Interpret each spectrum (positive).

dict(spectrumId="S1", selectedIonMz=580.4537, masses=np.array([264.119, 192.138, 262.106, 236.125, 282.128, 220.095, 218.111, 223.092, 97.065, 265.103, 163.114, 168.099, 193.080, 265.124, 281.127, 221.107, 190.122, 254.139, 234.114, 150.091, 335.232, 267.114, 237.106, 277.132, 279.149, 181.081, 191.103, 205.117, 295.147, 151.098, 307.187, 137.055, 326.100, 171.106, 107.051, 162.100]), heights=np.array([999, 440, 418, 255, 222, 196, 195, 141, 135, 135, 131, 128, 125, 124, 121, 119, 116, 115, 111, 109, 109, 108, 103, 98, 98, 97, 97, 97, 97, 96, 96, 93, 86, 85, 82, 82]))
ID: Fragments with one fitting formula: 150.091 C9H12NO+, 97.065 C6H9O+. It comes off at 10.2 min.

dict(spectrumId="S2", selectedIonMz=537.5334, masses=np.array([282.278, 283.281, 281.291, 299.303, 152.042, 263.125, 279.121, 335.172, 109.098, 307.146, 193.080, 221.118, 300.308, 309.161, 305.206, 457.356, 317.168, 112.118, 95.047, 181.085, 107.013, 191.096, 193.049, 237.111, 208.067, 380.305, 381.797, 133.028, 223.088, 177.093, 178.087, 415.812, 166.057, 353.156, 151.112, 237.075]), heights=np.array([999, 299, 250, 192, 100, 89, 86, 83, 79, 73, 71, 71, 70, 70, 69, 69, 66, 64, 62, 62, 60, 59, 59, 59, 57, 57, 57, 56, 56, 55, 55, 55, 53, 52, 51, 51]), label=["C18H36NO+", "", "C18H37N2+", "C18H39N2O+", "", "", "", "", "", "", "", "", "", "", "", "", "", "", "", "", "", "", "", "", "", "", "", "", "", "", "", "", "", "", "C10H15O+", ""])
ID: Tentative composition C34H69N2O2+. Confidence 0.58. It comes off at 10.5 min.
Candidates for C34H68N2O2 [M+H]+, with the chance of each: N-[2-(hexadecanoylamino)ethyl]hexadecanamide, CCCCCCCCCCCCCCCC(=O)NCCNC(=O)CCCCCCCCCCCCCCC, p=23% | 2-hexyl-N-[2-(2-hexyldecanoylamino)ethyl]decanamide, CCCCCCCCC(CCCCCC)C(=O)NCCNC(=O)C(CCCCCC)CCCCCCCC, p=3% | none of these, p=74%

dict(spectrumId="S3", selectedIonMz=537.5335, masses=np.array([282.277, 283.281, 281.289, 299.302, 123.043, 193.085, 267.114, 223.096, 237.104, 279.125, 147.116, 177.124, 181.083, 119.087, 293.176, 297.083, 307.149, 265.107, 169.083, 197.078, 253.108, 295.149, 81.071, 125.087, 285.296, 183.064, 121.064, 309.162, 310.168, 426.251, 158.119, 196.097, 332.155, 151.142, 252.088, 282.206]), heights=np.array([999, 270, 177, 118, 102, 84, 83, 68, 67, 67, 62, 51, 51, 49, 49, 49, 48, 47, 46, 46, 45, 42, 41, 40, 40, 39, 39, 38, 38, 38, 37, 37, 37, 36, 36, 36]), label=["C18H36NO+", "", "", "C18H39N2O+", "C7H7O2+", "", "", "", "", "", "C11H15+", "", "", "", "", "", "", "", "", "", "", "", "", "", "", "", "", "", "", "", "", "", "", "", "", ""])
ID: Tentative composition C34H69N2O2+. This scan alone may not settle the call. Confidence 0.79. It comes off at 10.6 min.
Candidates for C34H68N2O2 [M+H]+, with the chance of each: N-[2-(hexadecanoylamino)ethyl]hexadecanamide, CCCCCCCCCCCCCCCC(=O)NCCNC(=O)CCCCCCCCCCCCCCC, p=23% | 2-hexyl-N-[2-(2-hexyldecanoylamino)ethyl]decanamide, CCCCCCCCC(CCCCCC)C(=O)NCCNC(=O)C(CCCCCC)CCCCCCCC, p=3% | none of these, p=74%

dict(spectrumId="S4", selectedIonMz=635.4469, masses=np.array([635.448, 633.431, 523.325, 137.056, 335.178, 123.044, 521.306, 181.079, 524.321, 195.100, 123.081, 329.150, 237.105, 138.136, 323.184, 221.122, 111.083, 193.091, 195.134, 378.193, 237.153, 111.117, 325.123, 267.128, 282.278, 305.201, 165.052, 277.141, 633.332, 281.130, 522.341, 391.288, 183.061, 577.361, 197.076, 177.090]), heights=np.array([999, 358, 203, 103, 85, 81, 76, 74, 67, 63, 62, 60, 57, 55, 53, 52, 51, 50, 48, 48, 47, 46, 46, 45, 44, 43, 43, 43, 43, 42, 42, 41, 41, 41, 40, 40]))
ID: Fragments with one fitting formula: 123.081 C8H11O+, 123.044 C7H7O2+, 111.117 C8H15+. It comes off at 10.8 min.

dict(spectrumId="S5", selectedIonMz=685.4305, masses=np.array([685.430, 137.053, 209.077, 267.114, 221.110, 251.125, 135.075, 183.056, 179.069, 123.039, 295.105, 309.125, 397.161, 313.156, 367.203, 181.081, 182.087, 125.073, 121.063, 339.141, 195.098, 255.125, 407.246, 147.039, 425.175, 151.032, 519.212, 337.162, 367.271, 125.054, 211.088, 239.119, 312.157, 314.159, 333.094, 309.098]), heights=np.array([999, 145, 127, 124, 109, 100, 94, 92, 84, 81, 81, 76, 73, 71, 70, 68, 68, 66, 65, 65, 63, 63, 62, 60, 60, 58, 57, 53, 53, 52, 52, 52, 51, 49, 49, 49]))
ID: Tentative composition C42H63NaO4P+. Another ion of the same compound would help confirm this. It comes off at 12.8 min.

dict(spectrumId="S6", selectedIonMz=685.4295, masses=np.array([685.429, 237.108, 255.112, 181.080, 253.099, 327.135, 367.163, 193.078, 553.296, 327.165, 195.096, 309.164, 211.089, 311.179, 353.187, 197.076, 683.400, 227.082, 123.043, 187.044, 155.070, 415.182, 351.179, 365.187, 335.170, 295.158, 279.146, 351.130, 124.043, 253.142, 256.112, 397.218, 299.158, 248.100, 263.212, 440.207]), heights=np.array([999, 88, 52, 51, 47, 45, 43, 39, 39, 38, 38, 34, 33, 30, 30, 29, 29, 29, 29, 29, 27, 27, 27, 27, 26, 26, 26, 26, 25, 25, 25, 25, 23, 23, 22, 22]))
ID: Tentative composition C42H63NaO4P+. Another ion of the same compound would help confirm this. It comes off at 12.8 min.

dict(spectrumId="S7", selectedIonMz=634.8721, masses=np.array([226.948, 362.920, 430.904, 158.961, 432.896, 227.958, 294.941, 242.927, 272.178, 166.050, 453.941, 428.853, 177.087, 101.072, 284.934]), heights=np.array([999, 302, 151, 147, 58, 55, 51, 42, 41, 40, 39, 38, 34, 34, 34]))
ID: Reads as inorganic or metal-containing ion. Confidence 0.80. It comes off at 13.2 min.

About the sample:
Listed for the study as a whole: Homo sapiens, Bacteria
Acquired on: Orbitrap Fusion
Preparation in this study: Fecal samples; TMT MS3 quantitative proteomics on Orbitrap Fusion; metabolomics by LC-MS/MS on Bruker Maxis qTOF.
Data set: UC Severity Multiomics MSV000082094
